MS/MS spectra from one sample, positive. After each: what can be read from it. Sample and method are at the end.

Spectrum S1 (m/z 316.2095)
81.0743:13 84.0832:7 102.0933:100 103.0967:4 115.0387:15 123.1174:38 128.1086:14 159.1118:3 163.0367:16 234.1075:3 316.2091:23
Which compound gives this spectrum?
Tentative composition C16H30NO5+. This scan alone may not settle the call. Much of the strong signal is not assigned to this ion. It comes off at 3.2 min.

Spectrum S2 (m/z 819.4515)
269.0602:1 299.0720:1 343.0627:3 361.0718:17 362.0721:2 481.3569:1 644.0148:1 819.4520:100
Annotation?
[M+Na]+ of C42H68O14; a weak lead is Soyasaponin III, CC1(C)CC(O)C2(C)CCC3(C)C(=CCC4C5(C)CCC(OC6OC(C(=O)O)C(O)C(O)C6OC6OC(CO)C(O)C(O)C6O)C(C)(CO)C5CCC43C)C2C1 or something close to it. (p = 0.58). It comes off at 6.0 min.
Possible structures for C42H68O14 [M+Na]+ (probability): Soyasaponin III, CC1(C)CC(O)C2(C)CCC3(C)C(=CCC4C5(C)CCC(OC6OC(C(=O)O)C(O)C(O)C6OC6OC(CO)C(O)C(O)C6O)C(C)(CO)C5CCC43C)C2C1 (0.58); CC1(C)CC2C3=CCC4C5(C)CCC(OC6OC(C(=O)O)C(O)C(O)C6OC6OC(CO)C(O)C(O)C6O)C(C)(CO)C5CCC4(C)C3(C)CCC2(C)CC1O (0.06); CC1(C)CCC2(CO)C(O)CC3(C)C(=CCC4C5(C)CCC(OC6OC(C(=O)O)C(O)C(O)C6OC6OC(CO)C(O)C(O)C6O)C(C)(C)C5CCC43C)C2C1 (0.06); something else (0.30)

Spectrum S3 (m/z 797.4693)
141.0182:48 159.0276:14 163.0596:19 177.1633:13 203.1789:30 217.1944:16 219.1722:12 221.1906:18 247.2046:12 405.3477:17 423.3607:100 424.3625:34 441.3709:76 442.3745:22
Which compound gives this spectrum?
[M+H]+ of C42H68O14; a weak lead is Soyasaponin III, CC1(C)CC(O)C2(C)CCC3(C)C(=CCC4C5(C)CCC(OC6OC(C(=O)O)C(O)C(O)C6OC6OC(CO)C(O)C(O)C6O)C(C)(CO)C5CCC43C)C2C1 or something close to it. (p = 0.69). It comes off at 6.0 min.
Possible structures for C42H68O14 [M+H]+ (probability): Soyasaponin III, CC1(C)CC(O)C2(C)CCC3(C)C(=CCC4C5(C)CCC(OC6OC(C(=O)O)C(O)C(O)C6OC6OC(CO)C(O)C(O)C6O)C(C)(CO)C5CCC43C)C2C1 (0.69); CC1(C)CC2C3=CCC4C5(C)CCC(OC6OC(C(=O)O)C(O)C(O)C6OC6OC(CO)C(O)C(O)C6O)C(C)(CO)C5CCC4(C)C3(C)CCC2(C)CC1O (0.07); something else (0.24)
Peak formulas, by exact mass: 441.3709 = C30H49O2+; 423.3607 = C30H47O+; 405.3477 = C30H45+; 247.2046 = C17H27O+; 221.1906 = C15H25O+; 219.1722 = C15H23O+; 217.1944 = C16H25+; 203.1789 = C15H23+; 177.1633 = C13H21+; 163.0596 = C6H11O5+; 159.0276 = C6H7O5+; 141.0182 = C6H5O4+

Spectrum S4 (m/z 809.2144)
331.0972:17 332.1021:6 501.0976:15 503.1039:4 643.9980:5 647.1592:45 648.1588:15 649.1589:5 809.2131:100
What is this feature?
Tentative composition C34H42NaO21+. (p = 0.59). It comes off at 3.5 min.
Possible structures for C34H42O21 [M+Na]+ (probability): COc1ccc(-c2oc3cc(OC4OC(CO)C(O)C(O)C4O)cc(O)c3c(=O)c2OC2OC(COC3OC(C)C(O)C(O)C3O)C(O)C(O)C2O)cc1O (0.11); COc1cc(-c2oc3cc(OC4OC(COC5OC(C)C(O)C(O)C5O)C(O)C(O)C4O)cc(O)c3c(=O)c2OC2OC(CO)C(O)C(O)C2O)ccc1O (0.04); something else (0.85)

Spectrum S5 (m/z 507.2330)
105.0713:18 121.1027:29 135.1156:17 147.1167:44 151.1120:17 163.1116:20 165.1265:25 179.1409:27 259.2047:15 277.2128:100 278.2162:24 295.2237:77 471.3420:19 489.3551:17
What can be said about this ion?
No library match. No confident formula. It comes off at 5.3 min.

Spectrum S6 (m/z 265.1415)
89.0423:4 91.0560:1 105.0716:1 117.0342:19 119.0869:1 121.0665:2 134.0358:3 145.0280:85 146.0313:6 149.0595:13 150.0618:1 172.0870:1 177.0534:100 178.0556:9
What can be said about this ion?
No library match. Candidate ion formulas, none certain: C15H21O4+ (66% of fragment height). Assuming C15H21O4+: assigned ions: 177.0534 C10H9O3+, 149.0595 C9H9O2+, 145.0280 C9H5O2+, 117.0342 C8H5O+. It comes off at 3.0 min.

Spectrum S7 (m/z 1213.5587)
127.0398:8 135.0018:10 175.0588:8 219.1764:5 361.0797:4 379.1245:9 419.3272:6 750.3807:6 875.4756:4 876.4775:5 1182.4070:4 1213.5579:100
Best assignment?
Tentative composition C57H90NaO26+. Another ion of the same compound would help confirm this. (p = 0.85). It comes off at 4.9 min.
Peak formulas, by exact mass: 1213.5579 = C57H90NaO26+ (precursor); 127.0398 = C6H7O3+

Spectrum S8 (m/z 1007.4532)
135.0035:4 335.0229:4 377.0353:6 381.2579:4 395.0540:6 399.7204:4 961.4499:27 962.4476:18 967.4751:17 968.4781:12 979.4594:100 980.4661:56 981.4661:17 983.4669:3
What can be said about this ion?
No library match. No confident formula. Losses from the precursor: CO to 979.4594, CH2O2 to 961.4499. It comes off at 6.4 min.

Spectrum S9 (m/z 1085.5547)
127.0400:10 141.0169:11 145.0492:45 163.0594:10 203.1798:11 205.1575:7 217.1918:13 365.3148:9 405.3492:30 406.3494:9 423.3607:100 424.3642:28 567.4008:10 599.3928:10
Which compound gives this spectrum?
[M+H]+ of C54H84O22; a weak lead is CC1=C(O)C(=O)CC(OC2CC(C)(C)CC3C4=CCC5C6(C)CCC(OC7OC(C(=O)O)C(O)C(O)C7OC7OC(CO)C(O)C(O)C7OC7OC(CO)C(O)C(O)C7O)C(C)(CO)C6CCC5(C)C4(C)CCC23C)O1 or something close to it. (p = 0.70). It comes off at 6.1 min.
Possible structures for C54H84O22 [M+H]+ (probability): CC1=C(O)C(=O)CC(OC2CC(C)(C)CC3C4=CCC5C6(C)CCC(OC7OC(C(=O)O)C(O)C(O)C7OC7OC(CO)C(O)C(O)C7OC7OC(CO)C(O)C(O)C7O)C(C)(CO)C6CCC5(C)C4(C)CCC23C)O1 (0.70); CC1=C(O)C(=O)CC(OC23CCC(C)(C)CC2C2=CCC4C5(C)CCC(OC6OC(C(=O)O)C(O)C(O)C6OC6OC(CO)C(O)C(O)C6OC6OC(CO)C(O)C(O)C6O)C(C)(CO)C5CCC4(C)C2(C)CC3C)O1 (0.07); something else (0.23)
Peak formulas, by exact mass: 423.3607 = C30H47O+; 405.3492 = C30H45+; 365.3148 = C27H41+; 217.1918 = C16H25+; 205.1575 = C14H21O+; 203.1798 = C15H23+; 163.0594 = C6H11O5+; 145.0492 = C6H9O4+; 141.0169 = C6H5O4+; 127.0400 = C6H7O3+

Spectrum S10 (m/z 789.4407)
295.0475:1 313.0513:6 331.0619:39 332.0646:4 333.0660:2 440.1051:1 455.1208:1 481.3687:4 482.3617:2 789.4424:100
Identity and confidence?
Likely Soyasaponin IV, CC1(C)CC(O)C2(C)CCC3(C)C(=CCC4C5(C)CCC(OC6OC(C(=O)O)C(O)C(O)C6OC6OCC(O)C(O)C6O)C(C)(CO)C5CCC43C)C2C1 or a close isomer (C41H66O13, [M+Na]+). (p = 0.79). It comes off at 6.1 min.
Possible structures for C41H66O13 [M+Na]+ (probability): Soyasaponin IV, CC1(C)CC(O)C2(C)CCC3(C)C(=CCC4C5(C)CCC(OC6OC(C(=O)O)C(O)C(O)C6OC6OCC(O)C(O)C6O)C(C)(CO)C5CCC43C)C2C1 (0.23); something else (0.77)

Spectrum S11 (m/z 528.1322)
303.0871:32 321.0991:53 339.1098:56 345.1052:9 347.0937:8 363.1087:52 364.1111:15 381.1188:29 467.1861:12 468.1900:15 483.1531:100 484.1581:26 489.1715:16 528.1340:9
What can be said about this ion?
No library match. Candidate ion formulas, none certain: C26H26NO9S+ (78% of fragment height). It comes off at 3.0 min.

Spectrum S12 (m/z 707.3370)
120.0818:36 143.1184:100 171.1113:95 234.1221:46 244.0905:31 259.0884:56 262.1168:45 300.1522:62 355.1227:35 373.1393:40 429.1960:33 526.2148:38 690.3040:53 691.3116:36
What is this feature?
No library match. No confident formula. It comes off at 3.7 min.

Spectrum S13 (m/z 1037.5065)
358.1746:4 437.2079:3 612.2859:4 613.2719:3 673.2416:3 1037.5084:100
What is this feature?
Tentative composition C44H74N10NaO17+. Another ion of the same compound would help confirm this. (p = 0.71). It comes off at 3.9 min.

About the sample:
Source given for the study: food metagenome
Acquired on: maXis
Extract: ethanol
Material: food and beverage
Method: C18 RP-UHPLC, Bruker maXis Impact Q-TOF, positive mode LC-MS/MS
Title: Global Foodomics dataset 3500
